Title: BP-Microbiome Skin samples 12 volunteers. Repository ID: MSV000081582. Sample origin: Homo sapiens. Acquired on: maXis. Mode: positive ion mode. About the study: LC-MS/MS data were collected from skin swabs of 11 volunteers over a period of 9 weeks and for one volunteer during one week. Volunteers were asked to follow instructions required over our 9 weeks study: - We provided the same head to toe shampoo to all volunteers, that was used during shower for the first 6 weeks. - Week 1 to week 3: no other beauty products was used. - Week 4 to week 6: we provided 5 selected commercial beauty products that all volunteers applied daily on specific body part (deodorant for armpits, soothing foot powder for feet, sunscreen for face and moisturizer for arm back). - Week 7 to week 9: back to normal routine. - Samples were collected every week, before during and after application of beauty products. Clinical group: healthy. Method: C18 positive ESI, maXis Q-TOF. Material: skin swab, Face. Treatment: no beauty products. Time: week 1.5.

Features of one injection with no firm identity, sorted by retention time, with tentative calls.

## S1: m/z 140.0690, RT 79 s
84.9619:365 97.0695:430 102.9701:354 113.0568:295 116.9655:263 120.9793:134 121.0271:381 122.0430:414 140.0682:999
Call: Ion formula probably C5H11NNaO2+. This ion alone may not settle the call.

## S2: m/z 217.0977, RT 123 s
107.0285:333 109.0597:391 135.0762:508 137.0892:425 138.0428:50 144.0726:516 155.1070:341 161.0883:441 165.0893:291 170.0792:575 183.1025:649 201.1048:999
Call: Ion formula probably C12H13N2O2+. This scan alone may not settle the call. Much of the strong signal is not assigned to this ion.

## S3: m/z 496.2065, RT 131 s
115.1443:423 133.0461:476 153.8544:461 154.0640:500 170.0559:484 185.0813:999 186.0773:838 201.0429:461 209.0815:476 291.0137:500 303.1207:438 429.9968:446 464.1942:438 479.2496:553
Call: Composition C20H34NO13+; not identified further. This scan alone may not settle the call.
Assigned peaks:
  154.0640 = C11H8N+
  185.0813 = C9H13O4+
  186.0773 = C8H12NO4+
  209.0815 = C11H13O4+
  303.1207 = C17H19O5+

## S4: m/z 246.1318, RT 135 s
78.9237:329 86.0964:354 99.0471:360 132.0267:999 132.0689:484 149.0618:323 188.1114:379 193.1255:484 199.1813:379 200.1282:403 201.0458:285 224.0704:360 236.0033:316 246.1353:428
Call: Ion formula probably C11H20NO5+. This spectrum alone may not be enough to confirm it. Much of the strong signal is not assigned to this ion.

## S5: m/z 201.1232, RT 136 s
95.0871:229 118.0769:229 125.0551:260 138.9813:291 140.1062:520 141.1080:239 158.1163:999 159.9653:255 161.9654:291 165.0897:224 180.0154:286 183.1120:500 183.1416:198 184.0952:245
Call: C9H17N2O3+; most likely C9H16N2O3 as [M+H]+. No structure assigned.

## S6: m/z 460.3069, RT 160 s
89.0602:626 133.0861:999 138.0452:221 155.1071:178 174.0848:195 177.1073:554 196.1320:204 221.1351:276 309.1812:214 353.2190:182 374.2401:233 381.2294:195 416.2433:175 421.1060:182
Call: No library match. No formula scored well. Small ions: 89.0602 C4H9O2+. Commonly read as 89.0602 (polyethylene glycol unit), though other structures fit.

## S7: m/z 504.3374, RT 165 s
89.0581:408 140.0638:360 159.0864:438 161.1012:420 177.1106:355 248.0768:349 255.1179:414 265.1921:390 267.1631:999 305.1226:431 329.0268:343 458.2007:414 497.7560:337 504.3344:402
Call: Ion formula probably C22H50NO11+. This spectrum alone may not be enough to confirm it.

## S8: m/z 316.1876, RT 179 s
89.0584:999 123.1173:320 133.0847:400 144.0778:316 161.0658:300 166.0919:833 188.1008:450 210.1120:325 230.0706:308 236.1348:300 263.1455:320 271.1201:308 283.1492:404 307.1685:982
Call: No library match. No formula scored well. Small ions: 123.1173 C9H15+, 89.0584 C4H9O2+. Commonly read as 89.0584 (polyethylene glycol unit), though other structures fit.

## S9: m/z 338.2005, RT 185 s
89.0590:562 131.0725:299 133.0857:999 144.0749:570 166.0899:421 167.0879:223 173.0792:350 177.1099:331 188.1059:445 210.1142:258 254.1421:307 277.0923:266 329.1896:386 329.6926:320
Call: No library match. No formula scored well. Small ions: 89.0590 C4H9O2+. Commonly read as 89.0590 (polyethylene glycol unit), though other structures fit.

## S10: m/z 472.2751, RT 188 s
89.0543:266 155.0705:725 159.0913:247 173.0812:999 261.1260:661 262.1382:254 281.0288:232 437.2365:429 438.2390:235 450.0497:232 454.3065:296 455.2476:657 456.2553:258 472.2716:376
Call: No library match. No formula scored well. Precursor loses NH3 to 455.2476, H2O + NH3 to 437.2365.

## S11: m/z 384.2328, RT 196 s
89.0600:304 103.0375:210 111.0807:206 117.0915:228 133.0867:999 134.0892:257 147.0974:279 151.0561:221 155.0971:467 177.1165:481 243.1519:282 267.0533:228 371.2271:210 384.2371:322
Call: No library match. No formula scored well. Small ions: 103.0375 C4H7O3+, 89.0600 C4H9O2+. Commonly read as 89.0600 (polyethylene glycol unit), though other structures fit.

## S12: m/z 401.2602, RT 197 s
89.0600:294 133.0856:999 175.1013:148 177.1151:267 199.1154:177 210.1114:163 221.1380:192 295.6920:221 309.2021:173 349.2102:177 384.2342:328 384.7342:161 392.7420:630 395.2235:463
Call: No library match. No formula scored well. Precursor loses NH3 to 384.2342. Small ions: 89.0600 C4H9O2+. Commonly read as 89.0600 (polyethylene glycol unit), though other structures fit.

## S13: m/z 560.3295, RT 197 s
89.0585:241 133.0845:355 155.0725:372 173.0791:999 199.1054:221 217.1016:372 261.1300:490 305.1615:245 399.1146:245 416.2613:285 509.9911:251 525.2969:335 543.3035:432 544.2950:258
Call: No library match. No formula scored well. Precursor loses NH3 to 543.3035. Small ions: 89.0585 C4H9O2+. Commonly read as 89.0585 (polyethylene glycol unit), though other structures fit.

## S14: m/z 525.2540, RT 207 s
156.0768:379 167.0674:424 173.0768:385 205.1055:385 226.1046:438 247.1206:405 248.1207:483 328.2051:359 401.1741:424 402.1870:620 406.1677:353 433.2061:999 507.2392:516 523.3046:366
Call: Ion formula probably C23H41O13+. This ion alone may not settle the call. Much of the strong signal is not assigned to this ion.

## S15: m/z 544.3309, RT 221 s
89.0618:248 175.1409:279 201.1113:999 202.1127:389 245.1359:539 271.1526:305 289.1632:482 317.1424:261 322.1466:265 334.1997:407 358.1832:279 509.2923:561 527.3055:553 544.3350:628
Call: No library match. No formula scored well. Precursor loses NH3 to 527.3055, H2O + NH3 to 509.2923.

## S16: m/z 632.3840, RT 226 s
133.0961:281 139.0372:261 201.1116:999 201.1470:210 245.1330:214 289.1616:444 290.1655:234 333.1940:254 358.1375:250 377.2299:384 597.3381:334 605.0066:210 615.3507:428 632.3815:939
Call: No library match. No formula scored well. Small ions: 133.0961 C5H13N2O2+.

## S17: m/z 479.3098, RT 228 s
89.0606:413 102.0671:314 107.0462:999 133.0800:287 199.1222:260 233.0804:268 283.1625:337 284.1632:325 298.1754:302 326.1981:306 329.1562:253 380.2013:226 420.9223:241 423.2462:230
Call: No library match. No formula scored well. Precursor loses C4H8 to 423.2462. Small ions: 89.0606 C4H9O2+. Commonly read as 89.0606 (polyethylene glycol unit), though other structures fit.

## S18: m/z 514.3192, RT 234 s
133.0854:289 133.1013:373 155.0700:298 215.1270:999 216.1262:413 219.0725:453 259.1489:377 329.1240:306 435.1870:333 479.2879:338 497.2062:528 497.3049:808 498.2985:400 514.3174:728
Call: Composition C23H48NO11+; not identified further. This scan alone may not settle the call.

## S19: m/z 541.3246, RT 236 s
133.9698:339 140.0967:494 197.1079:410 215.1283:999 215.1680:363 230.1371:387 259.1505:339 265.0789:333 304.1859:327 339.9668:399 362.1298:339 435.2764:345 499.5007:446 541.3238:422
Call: Composition C25H49O12+; not identified further. This ion alone may not settle the call. Much of the strong signal is not assigned to this ion.

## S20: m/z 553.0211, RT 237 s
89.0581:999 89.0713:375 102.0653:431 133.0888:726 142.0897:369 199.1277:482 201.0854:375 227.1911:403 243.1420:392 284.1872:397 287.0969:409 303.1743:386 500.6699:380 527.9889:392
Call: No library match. No formula scored well. Small ions: 89.0713 C3H9N2O+, 89.0581 C4H9O2+. Commonly read as 89.0581 (polyethylene glycol unit), though other structures fit.

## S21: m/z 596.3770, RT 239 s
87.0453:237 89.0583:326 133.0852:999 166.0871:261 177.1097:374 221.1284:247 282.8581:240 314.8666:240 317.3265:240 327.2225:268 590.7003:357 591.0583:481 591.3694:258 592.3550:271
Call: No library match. No formula scored well. Small ions: 89.0583 C4H9O2+, 87.0453 C4H7O2+. Commonly read as 89.0583 (polyethylene glycol unit), though other structures fit.

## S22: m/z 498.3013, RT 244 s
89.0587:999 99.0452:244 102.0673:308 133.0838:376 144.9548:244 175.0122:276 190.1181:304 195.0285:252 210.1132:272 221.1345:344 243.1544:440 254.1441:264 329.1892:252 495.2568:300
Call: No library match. No formula scored well. Small ions: 99.0452 C5H7O2+, 89.0587 C4H9O2+. Commonly read as 89.0587 (polyethylene glycol unit), though other structures fit.

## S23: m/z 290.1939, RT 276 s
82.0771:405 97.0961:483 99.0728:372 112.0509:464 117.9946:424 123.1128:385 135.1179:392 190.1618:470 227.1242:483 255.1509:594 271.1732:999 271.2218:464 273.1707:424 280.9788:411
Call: Ion formula probably C14H28NO5+. This scan alone may not settle the call. Much of the strong signal is not assigned to this ion.

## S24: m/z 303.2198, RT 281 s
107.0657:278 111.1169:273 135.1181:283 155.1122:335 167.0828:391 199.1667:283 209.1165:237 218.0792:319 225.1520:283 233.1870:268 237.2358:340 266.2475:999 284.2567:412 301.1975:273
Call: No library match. No formula scored well. Small ions: 111.1169 C8H15+.

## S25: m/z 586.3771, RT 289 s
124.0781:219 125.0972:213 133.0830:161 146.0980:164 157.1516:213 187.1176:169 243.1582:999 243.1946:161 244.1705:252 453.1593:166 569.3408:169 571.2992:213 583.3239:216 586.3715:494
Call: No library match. No formula scored well. Small ions: 125.0972 C8H13O+.

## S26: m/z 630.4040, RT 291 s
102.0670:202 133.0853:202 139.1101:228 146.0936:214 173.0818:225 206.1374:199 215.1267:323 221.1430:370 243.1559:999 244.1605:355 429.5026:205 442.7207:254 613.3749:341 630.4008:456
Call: Ion formula probably C29H60NO13+. This spectrum alone may not be enough to confirm it.

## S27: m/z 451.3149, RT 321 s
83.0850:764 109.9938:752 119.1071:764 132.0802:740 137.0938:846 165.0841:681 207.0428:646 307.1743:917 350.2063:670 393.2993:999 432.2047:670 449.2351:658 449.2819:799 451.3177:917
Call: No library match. No formula scored well. Small ions: 119.1071 C6H15O2+, 83.0850 C6H11+.

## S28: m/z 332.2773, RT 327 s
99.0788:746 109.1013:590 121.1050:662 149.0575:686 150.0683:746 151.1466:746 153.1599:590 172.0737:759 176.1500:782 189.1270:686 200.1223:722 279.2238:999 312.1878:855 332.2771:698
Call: Ion formula probably C18H38NO4+. This scan alone may not settle the call. Much of the strong signal is not assigned to this ion.

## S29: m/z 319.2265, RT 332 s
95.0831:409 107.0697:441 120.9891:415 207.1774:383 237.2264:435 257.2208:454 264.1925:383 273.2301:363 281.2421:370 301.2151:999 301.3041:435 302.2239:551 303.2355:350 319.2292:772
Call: Ion formula probably C20H31O3+. Much of the strong signal is not assigned to this ion.
